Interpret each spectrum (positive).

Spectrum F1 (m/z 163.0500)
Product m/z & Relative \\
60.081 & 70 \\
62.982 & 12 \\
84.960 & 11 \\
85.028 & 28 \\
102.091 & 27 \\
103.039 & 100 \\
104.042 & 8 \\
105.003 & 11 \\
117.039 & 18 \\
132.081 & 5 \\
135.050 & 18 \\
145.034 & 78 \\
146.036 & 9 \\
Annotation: Ion formula probably C8H7N2O2+. Retention 20 s.

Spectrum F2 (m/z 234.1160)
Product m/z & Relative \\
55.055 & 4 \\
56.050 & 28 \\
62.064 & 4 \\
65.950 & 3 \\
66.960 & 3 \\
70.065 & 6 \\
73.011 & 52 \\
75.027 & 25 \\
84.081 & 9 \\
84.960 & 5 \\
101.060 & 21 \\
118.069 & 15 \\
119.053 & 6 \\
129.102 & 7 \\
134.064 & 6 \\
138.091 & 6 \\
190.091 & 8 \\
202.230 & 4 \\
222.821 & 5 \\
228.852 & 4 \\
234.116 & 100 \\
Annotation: Formula candidates: C10H20NO3S+ 0.75. If right, neutral C10H19NO3S, [M+H]+. If C10H20NO3S+: peaks explained: 138.091 C8H12NO+, 134.064 C5H12NOS+, 119.053 C5H11OS+, 118.069 C5H12NS+, 101.060 C5H9O2+, 84.081 C5H10N+, 75.027 C3H7S+, 73.011 C3H5S+, 70.065 C4H8N+, 56.050 C3H6N+, 55.055 C4H7+. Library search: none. Retention 25 s.

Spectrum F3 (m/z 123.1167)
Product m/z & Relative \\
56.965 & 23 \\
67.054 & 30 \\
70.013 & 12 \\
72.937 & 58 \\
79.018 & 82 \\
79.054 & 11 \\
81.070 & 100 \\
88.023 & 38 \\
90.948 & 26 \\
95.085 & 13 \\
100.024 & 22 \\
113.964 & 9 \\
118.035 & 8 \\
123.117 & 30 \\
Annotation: Ion formula C9H15+; adduct and structure open. Retention 321 s.

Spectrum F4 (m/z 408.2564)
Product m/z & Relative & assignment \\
107.086 & 11 & C8H11+ \\
109.102 & 9 &  \\
128.053 & 37 & C6H10NS+ \\
147.116 & 9 & C11H15+ \\
203.182 & 7 & C12H27S+ \\
304.956 & 8 &  \\
391.869 & 7 &  \\
408.257 & 100 & precursor \\
Annotation: Ion formula probably C23H38NO3S+. Retention 327 s.

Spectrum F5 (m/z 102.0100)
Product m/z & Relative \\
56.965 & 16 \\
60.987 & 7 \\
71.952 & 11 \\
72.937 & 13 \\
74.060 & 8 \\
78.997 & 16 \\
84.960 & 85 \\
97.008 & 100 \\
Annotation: Probably not a sample metabolite as such: calcium adduct ion, CaCH6N2O+. Retention 742 s.

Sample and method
Organism or sample type: Rattus
Acquired on: Q Exactive
Preparation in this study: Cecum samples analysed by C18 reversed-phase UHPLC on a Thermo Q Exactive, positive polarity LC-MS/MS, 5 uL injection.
Material: cecum
Method: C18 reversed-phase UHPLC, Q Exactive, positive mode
Title: SEED - Rat Cecum
MassIVE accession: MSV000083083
